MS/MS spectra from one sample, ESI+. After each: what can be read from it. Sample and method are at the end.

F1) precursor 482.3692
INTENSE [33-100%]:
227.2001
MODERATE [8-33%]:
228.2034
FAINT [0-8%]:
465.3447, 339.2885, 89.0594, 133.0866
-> Likely CCCCCCCCCCCC(=O)OCCOCCOCCOCCOCCOCCO or a close isomer (C24H48O8, [M+NH4]+). Likely class: Fatty Acyls. Estimated probability 0.77. Retention 4.5 min.
Chance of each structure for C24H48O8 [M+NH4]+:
- CCCCCCCCCCCC(=O)OCCOCCOCCOCCOCCOCCO 77%
- something else 23%
Fragment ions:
- 227.2001: C14H27O2+

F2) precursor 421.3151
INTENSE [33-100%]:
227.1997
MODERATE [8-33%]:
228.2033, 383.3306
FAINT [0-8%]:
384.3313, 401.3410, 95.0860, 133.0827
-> Tentative composition C22H45O7+. This ion alone may not settle the call. Estimated probability 0.69. Retention 4.6 min.
Fragment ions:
- 227.1997: C14H27O2+

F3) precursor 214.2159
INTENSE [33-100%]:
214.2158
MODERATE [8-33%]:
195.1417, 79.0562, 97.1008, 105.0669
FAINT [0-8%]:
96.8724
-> Tentative composition C13H28NO+. Retention 4.9 min.

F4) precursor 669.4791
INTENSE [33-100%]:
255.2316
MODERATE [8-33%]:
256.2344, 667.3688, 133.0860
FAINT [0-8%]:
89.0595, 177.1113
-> By mass alone: 133.0860 C6H13O3+, 89.0595 C4H9O2+. Formula candidates: C33H70N2O9P+ 0.46; C38H66N2NaO6+ 0.12. Retention 5.0 min.

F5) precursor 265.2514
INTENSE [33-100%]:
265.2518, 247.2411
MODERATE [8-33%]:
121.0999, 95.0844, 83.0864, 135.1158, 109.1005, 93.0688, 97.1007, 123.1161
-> Ion formula C18H33O+; adduct and structure open. This scan alone may not settle the call. Estimated probability 0.97. Retention 5.0 min.
Fragment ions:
- 265.2518: C18H33O+ precursor
- 247.2411: C18H31+ (loss of H2O)
- 135.1158: C10H15+
- 123.1161: C9H15+
- 121.0999: C9H13+
- 109.1005: C8H13+
- 97.1007: C7H13+
- 95.0844: C7H11+
- 93.0688: C7H9+

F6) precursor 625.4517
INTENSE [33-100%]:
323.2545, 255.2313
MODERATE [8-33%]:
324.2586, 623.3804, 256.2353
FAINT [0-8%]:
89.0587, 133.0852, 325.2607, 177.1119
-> Ion C32H65O11+, likely [M+H]+ of C32H64O11; structure open. Much of the strong signal is not assigned to this ion. Retention 5.0 min.

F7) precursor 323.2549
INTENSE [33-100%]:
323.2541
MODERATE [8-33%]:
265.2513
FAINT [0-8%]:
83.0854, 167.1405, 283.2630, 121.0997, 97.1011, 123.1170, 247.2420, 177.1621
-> Tentative composition C18H36NaO3+. Estimated probability 0.85. Retention 5.0 min.
Fragment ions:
- 323.2541: C18H36NaO3+ precursor
- 283.2630: C18H35O2+ (loss of HNaO)
- 265.2513: C18H33O+ (loss of H3NaO2)
- 247.2420: C18H31+ (loss of H5NaO3)
- 167.1405: C9H20NaO+
- 123.1170: C9H15+
- 97.1011: C7H13+
- 83.0854: C6H11+

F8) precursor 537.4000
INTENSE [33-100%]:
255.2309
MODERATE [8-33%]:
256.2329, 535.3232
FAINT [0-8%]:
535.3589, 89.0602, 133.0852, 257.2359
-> Tentatively CCCCCCCCCCCCCC(=O)OCCOCCOCCOCCOCCOCCOCCO or a related isomer (C28H56O9, [M+H]+). Likely class: Fatty Acyls. Estimated probability 0.68. Retention 5.1 min.
Chance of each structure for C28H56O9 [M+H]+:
- CCCCCCCCCCCCCC(=O)OCCOCCOCCOCCOCCOCCOCCO 68%
- something else 32%
Fragment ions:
- 255.2309: C16H31O2+
- 89.0602: C4H9O2+

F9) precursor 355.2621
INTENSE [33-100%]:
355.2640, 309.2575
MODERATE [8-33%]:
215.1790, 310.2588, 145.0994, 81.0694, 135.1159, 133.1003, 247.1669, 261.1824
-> Ion formula C24H35O2+; adduct and structure open. Retention 5.2 min.

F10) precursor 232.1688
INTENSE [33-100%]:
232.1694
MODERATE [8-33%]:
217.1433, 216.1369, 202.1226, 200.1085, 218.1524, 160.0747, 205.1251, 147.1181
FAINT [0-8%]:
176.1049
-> Tentative composition C15H22NO+. Retention 5.3 min.

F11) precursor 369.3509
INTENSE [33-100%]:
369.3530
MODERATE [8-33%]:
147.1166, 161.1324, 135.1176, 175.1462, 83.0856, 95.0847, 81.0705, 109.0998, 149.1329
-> By mass alone: 161.1324 C12H17+, 147.1166 C11H15+, 95.0847 C7H11+, 83.0856 C6H11+. Retention 5.3 min.

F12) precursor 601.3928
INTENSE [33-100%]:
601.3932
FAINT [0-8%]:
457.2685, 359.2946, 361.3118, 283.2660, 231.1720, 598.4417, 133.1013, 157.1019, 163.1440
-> Tentative composition C36H57O5S+. This scan alone may not settle the call. Retention 5.3 min.

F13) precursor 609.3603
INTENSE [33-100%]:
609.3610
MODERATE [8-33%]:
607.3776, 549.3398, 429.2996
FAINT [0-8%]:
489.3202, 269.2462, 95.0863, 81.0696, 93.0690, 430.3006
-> Mass differences fit C2H4O2 to 549.3398. By mass alone: 93.0690 C7H9+, 81.0696 C6H9+. Retention 5.4 min.

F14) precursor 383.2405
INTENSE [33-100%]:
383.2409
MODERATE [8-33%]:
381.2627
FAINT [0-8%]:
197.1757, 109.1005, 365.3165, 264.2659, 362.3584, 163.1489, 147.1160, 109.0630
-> By mass alone: 147.1160 C11H15+, 109.1005 C8H13+. Retention 5.4 min.

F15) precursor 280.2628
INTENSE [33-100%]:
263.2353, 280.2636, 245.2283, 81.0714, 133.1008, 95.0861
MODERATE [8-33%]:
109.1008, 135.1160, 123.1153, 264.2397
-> A weak lead: FA 18:2 amide, C18H33NO, [M+H]+. Retention 5.4 min.

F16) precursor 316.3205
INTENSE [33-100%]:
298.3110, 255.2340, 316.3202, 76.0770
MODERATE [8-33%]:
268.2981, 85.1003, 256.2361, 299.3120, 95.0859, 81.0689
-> Tentative composition C19H42NO2+. Retention 5.5 min.

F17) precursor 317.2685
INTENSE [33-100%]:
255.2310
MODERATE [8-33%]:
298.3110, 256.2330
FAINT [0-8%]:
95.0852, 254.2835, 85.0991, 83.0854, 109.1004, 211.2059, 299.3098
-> Likely 2-(2-hydroxyethoxy)ethyl tetradecanoate, CCCCCCCCCCCCCC(=O)OCCOCCO or a close isomer (C18H36O4, [M+H]+). Likely class: Fatty Acyls. Estimated probability 0.73. Retention 5.5 min.
Chance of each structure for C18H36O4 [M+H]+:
- 2-(2-hydroxyethoxy)ethyl tetradecanoate, CCCCCCCCCCCCCC(=O)OCCOCCO 73%
- something else 27%
Fragment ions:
- 255.2310: C16H31O2+ (loss of C2H6O2)
- 211.2059: C14H27O+
- 109.1004: C8H13+
- 95.0852: C7H11+
- 83.0854: C6H11+

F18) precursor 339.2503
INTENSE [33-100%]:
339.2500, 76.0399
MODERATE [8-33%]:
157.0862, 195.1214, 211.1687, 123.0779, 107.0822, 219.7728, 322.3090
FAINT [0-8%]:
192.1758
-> Ion formula C18H36NaO4+; adduct and structure open. This ion alone may not settle the call. Retention 5.6 min.

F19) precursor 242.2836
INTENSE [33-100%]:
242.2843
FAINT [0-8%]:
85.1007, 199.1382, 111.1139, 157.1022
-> Ion formula C16H36N+; adduct and structure open. Retention 5.6 min.

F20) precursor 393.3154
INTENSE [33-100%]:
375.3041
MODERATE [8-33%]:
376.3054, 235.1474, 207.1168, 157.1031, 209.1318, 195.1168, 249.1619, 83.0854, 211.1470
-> Mass differences fit H2O to 375.3041. Formula candidates: C28H41O+ 0.87. If C28H41O+: fragments: 375.3041 C28H39+, 235.1474 C18H19+, 211.1470 C16H19+, 209.1318 C16H17+, 207.1168 C16H15+, 195.1168 C15H15+, 83.0854 C6H11+. Retention 5.8 min.

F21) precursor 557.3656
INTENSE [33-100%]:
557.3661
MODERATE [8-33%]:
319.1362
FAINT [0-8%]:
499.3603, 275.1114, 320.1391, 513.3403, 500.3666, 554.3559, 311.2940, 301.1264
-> Likely CCCCCCCCCCCCCCCC(=O)OCCOCCOCCOCCOCCOCC(=O)O or a close isomer (C28H54O9, [M+Na]+). Likely class: Carboxylic acids and derivatives. Estimated probability 0.74. Retention 5.8 min.
Chance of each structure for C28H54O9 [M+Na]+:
- CCCCCCCCCCCCCCCC(=O)OCCOCCOCCOCCOCCOCC(=O)O 74%
- something else 26%
Fragment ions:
- 557.3661: C28H54NaO9+ precursor
- 319.1362: C12H24NaO8+
- 311.2940: C20H39O2+
- 301.1264: C14H21O7+
- 275.1114: C12H19O7+

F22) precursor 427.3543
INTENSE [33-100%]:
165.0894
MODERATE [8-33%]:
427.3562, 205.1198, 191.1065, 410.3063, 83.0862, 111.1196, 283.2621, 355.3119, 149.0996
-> Tentative composition C29H47O2+. This scan alone may not settle the call. Retention 6.0 min.

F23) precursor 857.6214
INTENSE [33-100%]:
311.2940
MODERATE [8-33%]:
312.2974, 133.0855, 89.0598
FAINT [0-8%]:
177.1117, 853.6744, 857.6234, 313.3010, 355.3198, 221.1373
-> Ion C44H89O15+, likely [M+H]+ of C44H88O15; structure open. Estimated probability 0.72. Retention 6.0 min.
Chance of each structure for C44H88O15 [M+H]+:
- CCCCCCCCCCCCCCCCCC(=O)OCCOCCOCCOCCOCCOCCOCCOCCOCCOCCOCCOCCOCCO (in silico) 18%
- something else 82%
Fragment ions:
- 857.6234: C44H89O15+ precursor
- 311.2940: C20H39O2+
- 177.1117: C8H17O4+
- 133.0855: C6H13O3+
- 89.0598: C4H9O2+

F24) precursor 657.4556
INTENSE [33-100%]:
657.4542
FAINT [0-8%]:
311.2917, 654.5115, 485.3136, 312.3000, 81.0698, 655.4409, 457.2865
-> Tentative composition C34H66NaO10+. This scan alone may not settle the call. Retention 6.5 min.

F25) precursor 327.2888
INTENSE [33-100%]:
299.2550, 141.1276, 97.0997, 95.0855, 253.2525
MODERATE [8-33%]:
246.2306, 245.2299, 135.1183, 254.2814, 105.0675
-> Tentative composition C20H39O3+. Much of the strong signal is not assigned to this ion. Retention 6.5 min.

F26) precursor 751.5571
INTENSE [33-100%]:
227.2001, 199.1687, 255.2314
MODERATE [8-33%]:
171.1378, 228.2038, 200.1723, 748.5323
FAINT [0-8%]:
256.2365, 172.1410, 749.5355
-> By mass alone: 171.1378 C10H19O2+. Formula candidates: C41H75N4O8+ 0.11. Retention 6.8 min.

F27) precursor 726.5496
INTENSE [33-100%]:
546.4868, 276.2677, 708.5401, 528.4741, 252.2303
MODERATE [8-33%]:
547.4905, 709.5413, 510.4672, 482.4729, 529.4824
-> Probably HexCer 35:3;O3, C41H75NO9, as [M+H]+. Estimated probability 0.84. Retention 6.8 min.
Fragment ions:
- 708.5401: C41H74NO8+ (loss of H2O)
- 546.4868: C35H64NO3+
- 529.4824: C32H65O5+
- 528.4741: C35H62NO2+
- 276.2677: C19H34N+

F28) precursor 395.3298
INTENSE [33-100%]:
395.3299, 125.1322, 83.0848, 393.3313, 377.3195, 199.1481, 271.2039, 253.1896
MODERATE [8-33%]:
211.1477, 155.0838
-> Ion formula C28H43O+; adduct and structure open. Retention 6.8 min.

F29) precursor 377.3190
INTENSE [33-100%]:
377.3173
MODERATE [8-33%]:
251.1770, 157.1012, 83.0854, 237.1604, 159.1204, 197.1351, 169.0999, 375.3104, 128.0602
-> Ion formula C28H41+; adduct and structure open. This scan alone may not settle the call. Retention 6.9 min.

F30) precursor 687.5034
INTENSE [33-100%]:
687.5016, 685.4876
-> Formula candidates: C37H72N2O7P+ 0.11. Retention 7.0 min.

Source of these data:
Source: Homo sapiens
Acquired on: maXis
Sample: extract: 90% ethanol-water; material: feces (swab extract)
Dataset: AMG Veg 500 09222016
Accession: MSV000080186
